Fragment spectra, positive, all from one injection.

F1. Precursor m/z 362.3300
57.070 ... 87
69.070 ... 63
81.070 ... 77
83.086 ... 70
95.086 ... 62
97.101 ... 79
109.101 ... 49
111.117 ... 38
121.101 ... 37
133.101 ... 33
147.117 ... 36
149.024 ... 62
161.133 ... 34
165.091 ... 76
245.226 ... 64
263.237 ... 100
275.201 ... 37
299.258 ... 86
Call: Low-mass fragments fit 161.133 C12H17+, 147.117 C11H15+, 133.101 C10H13+, 121.101 C9H13+, 111.117 C8H15+, 109.101 C8H13+, 97.101 C7H13+, 95.086 C7H11+, 83.086 C6H11+, 81.070 C6H9+, 69.070 C5H9+, 57.070 C4H9+. RT = 4.8 min

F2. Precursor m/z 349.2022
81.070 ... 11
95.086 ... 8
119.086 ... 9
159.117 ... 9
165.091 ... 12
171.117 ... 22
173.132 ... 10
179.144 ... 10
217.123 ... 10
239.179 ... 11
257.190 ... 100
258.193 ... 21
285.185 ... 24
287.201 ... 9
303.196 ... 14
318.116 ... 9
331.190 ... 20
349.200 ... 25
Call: Likely formula C20H28O5 ([M+H]+, ion C20H29O5+). RT = 4.8 min.
Possible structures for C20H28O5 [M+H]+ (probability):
Gibberellin A14, C=C1CC23CC1CCC2C1(C)CCC(O)C(C)(C(=O)O)C1C3C(=O)O, p=0.29
not listed, p=0.71
Assigned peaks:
81.070 C6H9+
95.086 C7H11+
119.086 C9H11+
159.117 C12H15+
165.091 C10H13O2+
171.117 C13H15+
173.132 C13H17+
179.144 C12H19O+
217.123 C14H17O2+
239.179 C18H23+
257.190 C18H25O+ loss of C2H4O4
285.185 C19H25O2+ loss of CH2O2 + H2O
287.201 C19H27O2+ loss of CH2O3
303.196 C19H27O3+ loss of CH2O2
331.190 C20H27O4+ loss of H2O
349.200 precursor

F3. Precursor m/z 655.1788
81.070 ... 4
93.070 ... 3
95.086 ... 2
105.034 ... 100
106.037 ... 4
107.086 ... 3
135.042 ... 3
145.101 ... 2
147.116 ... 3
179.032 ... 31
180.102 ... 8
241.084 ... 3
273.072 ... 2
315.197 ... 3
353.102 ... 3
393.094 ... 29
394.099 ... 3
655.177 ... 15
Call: Likely formula C34H32O12 ([M+Na]+, ion C34H32NaO12+). RT = 4.8 min.
Assigned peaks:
105.034 C7H5O+
179.032 C7H8NaO4+
393.094 C20H18NaO7+
655.177 precursor

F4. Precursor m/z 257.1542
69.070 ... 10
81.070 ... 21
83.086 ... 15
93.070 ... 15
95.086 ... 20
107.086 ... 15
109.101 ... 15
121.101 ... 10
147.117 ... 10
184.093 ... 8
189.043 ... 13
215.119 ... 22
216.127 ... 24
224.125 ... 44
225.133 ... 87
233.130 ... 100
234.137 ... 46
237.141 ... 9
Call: Low-mass fragments fit 147.117 C11H15+, 121.101 C9H13+, 109.101 C8H13+, 107.086 C8H11+, 95.086 C7H11+, 93.070 C7H9+, 83.086 C6H11+, 81.070 C6H9+, 69.070 C5H9+. RT = 5.0 min

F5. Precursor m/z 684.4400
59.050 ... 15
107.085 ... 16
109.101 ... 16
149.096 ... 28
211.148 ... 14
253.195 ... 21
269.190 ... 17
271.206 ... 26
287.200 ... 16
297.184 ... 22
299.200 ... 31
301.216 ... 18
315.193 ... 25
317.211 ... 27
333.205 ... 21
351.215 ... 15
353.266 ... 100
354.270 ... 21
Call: Low-mass fragments fit 109.101 C8H13+, 107.085 C8H11+, 59.050 C3H7O+. RT = 5.2 min

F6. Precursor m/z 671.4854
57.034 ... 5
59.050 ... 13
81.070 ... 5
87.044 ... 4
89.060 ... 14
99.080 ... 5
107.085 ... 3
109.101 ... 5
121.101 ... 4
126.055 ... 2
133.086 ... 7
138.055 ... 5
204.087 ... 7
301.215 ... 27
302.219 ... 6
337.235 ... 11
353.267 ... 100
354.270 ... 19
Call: Low-mass fragments fit 109.101 C8H13+, 89.060 C4H9O2+, 59.050 C3H7O+. Tentative formulas, best first: C36H67N2O9+ (93% of fragment height). RT = 5.2 min

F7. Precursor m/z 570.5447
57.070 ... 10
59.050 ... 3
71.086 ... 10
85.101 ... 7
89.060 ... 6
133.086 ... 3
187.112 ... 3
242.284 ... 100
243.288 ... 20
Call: Ion formula probably C35H72NO4+. RT = 5.3 min.
Assigned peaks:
57.070 C4H9+
71.086 C5H11+
85.101 C6H13+
242.284 C16H36N+

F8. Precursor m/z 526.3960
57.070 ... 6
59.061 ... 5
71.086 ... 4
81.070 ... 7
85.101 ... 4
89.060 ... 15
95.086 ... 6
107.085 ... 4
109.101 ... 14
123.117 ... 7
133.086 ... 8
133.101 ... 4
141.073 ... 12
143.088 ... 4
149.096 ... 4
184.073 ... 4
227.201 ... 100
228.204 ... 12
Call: Tentatively CCCCCCCCCCCC(=O)OCCOCCOCCOCCOCCOCCOCCO or a related isomer (C26H52O9, [M+NH4]+). This scan alone may not settle the call. RT = 5.4 min.
Possible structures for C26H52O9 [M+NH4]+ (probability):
CCCCCCCCCCCC(=O)OCCOCCOCCOCCOCCOCCOCCO, p=0.63
not listed, p=0.37
Assigned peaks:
57.070 C4H9+
81.070 C6H9+
89.060 C4H9O2+
95.086 C7H11+
107.085 C8H11+
109.101 C8H13+
123.117 C9H15+
133.086 C6H13O3+
149.096 C10H13O+
227.201 C14H27O2+

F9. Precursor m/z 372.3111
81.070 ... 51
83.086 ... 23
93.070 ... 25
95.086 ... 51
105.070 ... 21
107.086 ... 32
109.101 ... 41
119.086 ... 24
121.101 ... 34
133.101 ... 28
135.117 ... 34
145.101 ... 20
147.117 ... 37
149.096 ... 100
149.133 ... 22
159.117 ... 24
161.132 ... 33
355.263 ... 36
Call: Likely formula C21H38O4 ([M+NH4]+, ion C21H42NO4+). RT = 5.4 min.
Possible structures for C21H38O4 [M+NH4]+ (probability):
Rioprostil, CCCCC(C)(O)CC=CC1C(O)CC(=O)C1CCCCCCCO, p=0.11
methyl (Z)-11-acetyloxyoctadec-9-enoate, CCCCCCCC(C=CCCCCCCCC(=O)OC)OC(C)=O, p=0.04
not listed, p=0.85
Assigned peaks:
81.070 C6H9+
83.086 C6H11+
93.070 C7H9+
95.086 C7H11+
105.070 C8H9+
107.086 C8H11+
109.101 C8H13+
119.086 C9H11+
121.101 C9H13+
133.101 C10H13+
135.117 C10H15+
145.101 C11H13+
147.117 C11H15+
149.096 C10H13O+
149.133 C11H17+
159.117 C12H15+
161.132 C12H17+

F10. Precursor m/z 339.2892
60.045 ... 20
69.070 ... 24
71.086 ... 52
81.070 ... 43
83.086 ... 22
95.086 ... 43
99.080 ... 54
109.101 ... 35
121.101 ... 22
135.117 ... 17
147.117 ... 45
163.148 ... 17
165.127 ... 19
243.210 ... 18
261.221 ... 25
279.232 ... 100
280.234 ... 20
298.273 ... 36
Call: Tentatively the lipid FA 18:2;O ester of isopropanol (C21H38O3, [M+H]+). RT = 5.5 min.
Assigned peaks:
69.070 C5H9+
71.086 C5H11+
81.070 C6H9+
83.086 C6H11+
95.086 C7H11+
99.080 C6H11O+
109.101 C8H13+
121.101 C9H13+
135.117 C10H15+
147.117 C11H15+
163.148 C12H19+
165.127 C11H17O+
243.210 C18H27+ loss of C3H12O3
261.221 C18H29O+ loss of C3H10O2
279.232 C18H31O2+ loss of C3H8O

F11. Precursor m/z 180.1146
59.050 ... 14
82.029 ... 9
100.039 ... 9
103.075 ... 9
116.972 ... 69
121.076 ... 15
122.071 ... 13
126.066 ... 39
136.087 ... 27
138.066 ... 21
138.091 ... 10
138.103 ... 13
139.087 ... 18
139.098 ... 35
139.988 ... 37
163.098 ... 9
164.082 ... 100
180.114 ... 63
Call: Ion formula probably C9H14N3O+. RT = 5.9 min.
Assigned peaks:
59.050 C3H7O+
82.029 C4H4NO+ loss of C5H10N2
121.076 C7H9N2+ loss of C2H5NO
122.071 C6H8N3+ loss of C3H6O
126.066 C5H8N3O+ loss of C4H6
136.087 C7H10N3+ loss of C2H4O
138.066 C6H8N3O+ loss of C3H6
138.091 C8H12NO+ loss of CH2N2
138.103 C7H12N3+ loss of C2H2O
139.087 C7H11N2O+ loss of C2H3N
164.082 C8H10N3O+ loss of CH4
180.114 precursor

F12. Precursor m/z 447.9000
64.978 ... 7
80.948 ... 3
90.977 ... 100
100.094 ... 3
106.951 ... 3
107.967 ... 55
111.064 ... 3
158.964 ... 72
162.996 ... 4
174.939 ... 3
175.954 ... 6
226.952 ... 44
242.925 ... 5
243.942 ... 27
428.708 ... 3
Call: Likely inorganic or metal-containing ion. RT = 7.6 min

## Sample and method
Organism or sample type: Rattus norvegicus
Acquired on: Q Exactive
Sample metadata: material: feces
Study: ONR RatStudy
MassIVE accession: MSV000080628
